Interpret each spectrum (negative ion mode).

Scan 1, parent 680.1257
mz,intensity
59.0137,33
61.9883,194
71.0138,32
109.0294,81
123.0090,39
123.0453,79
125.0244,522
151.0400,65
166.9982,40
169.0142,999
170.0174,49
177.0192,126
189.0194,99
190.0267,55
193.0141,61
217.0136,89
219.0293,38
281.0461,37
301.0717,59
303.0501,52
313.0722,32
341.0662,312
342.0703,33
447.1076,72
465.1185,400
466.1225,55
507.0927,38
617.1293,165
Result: Low-mass fragments fit 125.0244 C6H5O3-, 123.0453 C7H7O2-, 109.0294 C6H5O2-. Formula: undetermined. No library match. CE 27.5.

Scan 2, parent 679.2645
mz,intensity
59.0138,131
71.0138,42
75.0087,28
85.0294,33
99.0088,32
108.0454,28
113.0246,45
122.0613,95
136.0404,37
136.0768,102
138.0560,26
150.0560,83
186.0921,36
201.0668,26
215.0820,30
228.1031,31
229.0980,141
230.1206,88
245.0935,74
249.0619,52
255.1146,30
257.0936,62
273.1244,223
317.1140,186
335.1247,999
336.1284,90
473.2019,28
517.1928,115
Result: Low-mass fragments fit 136.0768 C8H10NO-, 122.0613 C7H8NO-, 59.0138 C2H3O2-. Formula: undetermined. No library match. CE 27.5.

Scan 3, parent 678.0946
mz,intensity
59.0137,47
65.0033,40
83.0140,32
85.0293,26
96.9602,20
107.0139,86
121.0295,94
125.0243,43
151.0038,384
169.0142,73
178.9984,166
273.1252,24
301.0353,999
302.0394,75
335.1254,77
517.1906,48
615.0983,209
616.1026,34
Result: Tentative formulas, best first: C20H30N3O19P2-, score 0.31. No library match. CE 27.5.

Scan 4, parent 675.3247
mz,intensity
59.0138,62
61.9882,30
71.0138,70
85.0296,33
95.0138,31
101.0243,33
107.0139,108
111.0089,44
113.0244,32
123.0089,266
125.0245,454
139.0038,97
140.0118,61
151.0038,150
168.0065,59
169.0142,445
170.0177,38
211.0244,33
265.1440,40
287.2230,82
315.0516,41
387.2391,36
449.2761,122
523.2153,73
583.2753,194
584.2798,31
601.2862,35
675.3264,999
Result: Tentative formulas, best first: C32H51O15-, score 0.73; C33H47N4O11-, score 0.10. Assuming C32H51O15-: fragment formulas: 601.2862 C29H45O13-, 583.2753 C29H43O12-, 449.2761 C22H41O9-, 387.2391 C20H35O7-, 315.0516 C16H11O7-, 287.2230 C16H31O4-, 265.1440 C15H21O4-, 211.0244 C9H7O6-, 169.0142 C7H5O5-, 125.0245 C6H5O3-, 113.0244 C5H5O3-, 111.0089 C5H3O3-, 101.0243 C4H5O3-, 95.0138 C5H3O2-, 85.0296 C4H5O2-, 71.0138 C3H3O2-, 59.0138 C2H3O2-. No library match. CE 27.5.

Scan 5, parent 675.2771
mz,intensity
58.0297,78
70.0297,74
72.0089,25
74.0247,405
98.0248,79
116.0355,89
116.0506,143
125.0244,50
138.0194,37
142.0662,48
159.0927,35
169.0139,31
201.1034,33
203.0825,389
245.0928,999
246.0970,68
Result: Tentative composition C33H43N2O13-. CE 27.5.
Peak assignments: 245.0928 C13H13N2O3-; 203.0825 C11H11N2O2-; 142.0662 C10H8N-; 125.0244 C6H5O3-; 116.0506 C8H6N-; 116.0355 C4H6NO3-; 98.0248 C4H4NO2-; 74.0247 C2H4NO2-; 70.0297 C3H4NO-; 58.0297 C2H4NO-

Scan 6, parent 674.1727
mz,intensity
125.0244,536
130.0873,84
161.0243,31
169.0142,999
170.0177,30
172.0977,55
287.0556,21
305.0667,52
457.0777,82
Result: Low-mass fragments fit 172.0977 C8H14NO3-, 130.0873 C6H12NO2-, 125.0244 C6H5O3-. Formula: undetermined. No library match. CE 27.5.

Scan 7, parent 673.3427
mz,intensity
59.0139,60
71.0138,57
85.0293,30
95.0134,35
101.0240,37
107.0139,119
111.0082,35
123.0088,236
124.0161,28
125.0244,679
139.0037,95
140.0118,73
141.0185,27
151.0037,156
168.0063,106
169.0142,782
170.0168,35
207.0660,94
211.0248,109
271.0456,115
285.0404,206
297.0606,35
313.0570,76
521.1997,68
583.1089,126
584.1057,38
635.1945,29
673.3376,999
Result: Low-mass fragments fit 125.0244 C6H5O3-, 71.0138 C3H3O2-, 59.0139 C2H3O2-. Tentative formulas, best first: C33H53O14-, score 0.32. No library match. CE 27.5.

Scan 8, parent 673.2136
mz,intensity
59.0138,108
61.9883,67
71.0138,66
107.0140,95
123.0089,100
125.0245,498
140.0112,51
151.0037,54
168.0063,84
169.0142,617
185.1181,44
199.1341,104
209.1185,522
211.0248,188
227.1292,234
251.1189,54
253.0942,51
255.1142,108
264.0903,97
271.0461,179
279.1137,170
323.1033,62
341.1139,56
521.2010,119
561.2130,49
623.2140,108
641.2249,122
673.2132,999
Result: Tentative composition C33H37O15-. CE 27.5.
Peak assignments: 673.2132 C33H37O15- (precursor); 561.2130 C32H33O9-; 271.0461 C11H11O8-; 253.0942 C9H17O8-; 227.1292 C12H19O4-; 211.0248 C9H7O6-; 209.1185 C12H17O3-; 199.1341 C11H19O3-; 185.1181 C10H17O3-; 169.0142 C7H5O5-; 168.0063 C7H4O5-•; 125.0245 C6H5O3-; 71.0138 C3H3O2-; 59.0138 C2H3O2-

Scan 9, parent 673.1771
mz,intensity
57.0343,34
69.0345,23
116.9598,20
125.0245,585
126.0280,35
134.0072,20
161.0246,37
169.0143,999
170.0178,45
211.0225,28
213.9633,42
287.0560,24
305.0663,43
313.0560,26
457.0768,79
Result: Tentative composition C32H33O16-. CE 27.5.
Peak assignments: 457.0768 C22H17O11-; 305.0663 C15H13O7-; 169.0143 C7H5O5-; 125.0245 C6H5O3-

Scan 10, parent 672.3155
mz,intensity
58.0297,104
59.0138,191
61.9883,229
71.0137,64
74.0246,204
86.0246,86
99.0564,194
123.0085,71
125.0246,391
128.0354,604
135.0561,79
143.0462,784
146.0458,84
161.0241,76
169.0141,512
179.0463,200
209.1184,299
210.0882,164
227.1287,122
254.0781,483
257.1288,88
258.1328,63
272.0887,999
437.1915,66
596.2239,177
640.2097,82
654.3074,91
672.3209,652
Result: Low-mass fragments fit 143.0462 C5H7N2O3-, 135.0561 C7H7N2O-, 128.0354 C5H6NO3-, 125.0246 C6H5O3-, 99.0564 C4H7N2O-, 86.0246 C3H4NO2-, 74.0246 C2H4NO2-, 71.0137 C3H3O2-, 59.0138 C2H3O2-, 58.0297 C2H4NO-. Commonly read as 74.0246 (glycinate), though other structures fit. Tentative formulas, best first: C35H42N7O7-, score 0.12. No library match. CE 27.5.

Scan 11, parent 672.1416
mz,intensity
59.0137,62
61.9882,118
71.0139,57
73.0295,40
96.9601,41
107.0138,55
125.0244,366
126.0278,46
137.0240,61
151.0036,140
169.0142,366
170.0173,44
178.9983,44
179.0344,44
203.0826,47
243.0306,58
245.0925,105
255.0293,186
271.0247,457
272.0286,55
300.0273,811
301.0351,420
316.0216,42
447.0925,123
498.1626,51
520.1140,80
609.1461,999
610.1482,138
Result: Low-mass fragments fit 125.0244 C6H5O3-, 71.0139 C3H3O2-, 59.0137 C2H3O2-. Formula: undetermined. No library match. CE 27.5.

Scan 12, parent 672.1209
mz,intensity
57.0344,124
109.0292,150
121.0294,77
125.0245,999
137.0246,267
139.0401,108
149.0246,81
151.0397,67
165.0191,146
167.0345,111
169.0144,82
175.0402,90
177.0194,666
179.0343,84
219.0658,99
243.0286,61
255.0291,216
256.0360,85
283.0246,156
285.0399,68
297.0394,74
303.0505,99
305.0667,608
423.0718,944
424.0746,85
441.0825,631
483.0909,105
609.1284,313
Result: Low-mass fragments fit 165.0191 C8H5O4-, 139.0401 C7H7O3-, 125.0245 C6H5O3-, 109.0292 C6H5O2-, 57.0344 C3H5O-. Formula: undetermined. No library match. CE 27.5.

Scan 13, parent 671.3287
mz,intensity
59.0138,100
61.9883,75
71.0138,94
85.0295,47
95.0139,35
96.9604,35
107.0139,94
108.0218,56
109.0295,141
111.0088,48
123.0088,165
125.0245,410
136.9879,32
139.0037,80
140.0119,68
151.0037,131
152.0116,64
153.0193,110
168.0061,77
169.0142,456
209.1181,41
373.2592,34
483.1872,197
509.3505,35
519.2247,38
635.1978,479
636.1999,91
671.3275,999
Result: Tentative composition C33H51O14-. CE 27.5.
Peak assignments: 671.3275 C33H51O14- (precursor); 509.3505 C29H49O7-; 483.1872 C23H31O11-; 373.2592 C20H37O6-; 209.1181 C12H17O3-; 169.0142 C7H5O5-; 168.0061 C7H4O5-•; 153.0193 C7H5O4-; 152.0116 C7H4O4-•; 140.0119 C6H4O4-•; 125.0245 C6H5O3-; 111.0088 C5H3O3-; 109.0295 C6H5O2-; 108.0218 C6H4O2-•; 95.0139 C5H3O2-; 85.0295 C4H5O2-; 71.0138 C3H3O2-; 59.0138 C2H3O2-

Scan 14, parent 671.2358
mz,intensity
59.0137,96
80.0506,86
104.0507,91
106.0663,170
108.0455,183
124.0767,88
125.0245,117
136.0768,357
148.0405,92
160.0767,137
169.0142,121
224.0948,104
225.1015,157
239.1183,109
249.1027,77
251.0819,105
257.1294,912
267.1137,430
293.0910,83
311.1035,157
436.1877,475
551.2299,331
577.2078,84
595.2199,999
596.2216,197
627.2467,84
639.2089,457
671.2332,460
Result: Precursor loses CH4O to 639.2089. Low-mass fragments fit 160.0767 C10H10NO-, 136.0768 C8H10NO-, 125.0245 C6H5O3-, 124.0767 C7H10NO-, 108.0455 C6H6NO-, 106.0663 C7H8N-, 104.0507 C7H6N-, 80.0506 C5H6N-, 59.0137 C2H3O2-. Formula: undetermined. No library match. CE 27.5.

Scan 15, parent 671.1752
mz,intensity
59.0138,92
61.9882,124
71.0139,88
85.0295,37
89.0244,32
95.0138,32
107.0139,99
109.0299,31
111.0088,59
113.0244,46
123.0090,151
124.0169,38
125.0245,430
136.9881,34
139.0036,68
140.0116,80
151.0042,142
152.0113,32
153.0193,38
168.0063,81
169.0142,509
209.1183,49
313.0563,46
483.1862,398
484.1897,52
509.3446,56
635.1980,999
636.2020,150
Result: Tentative composition C30H36ClO15-. CE 27.5.
Peak assignments: 635.1980 C30H35O15- loss of HCl; 313.0563 C13H13O9-; 209.1183 C12H17O3-; 169.0142 C7H5O5-; 125.0245 C6H5O3-; 113.0244 C5H5O3-; 111.0088 C5H3O3-; 71.0139 C3H3O2-; 59.0138 C2H3O2-

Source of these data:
Source given for the study: Calliandra haematocephala
MS platform: Q Exactive
Title: Reference metabolome of Calliandra haematocephala, several tissues, redundant spectra removed
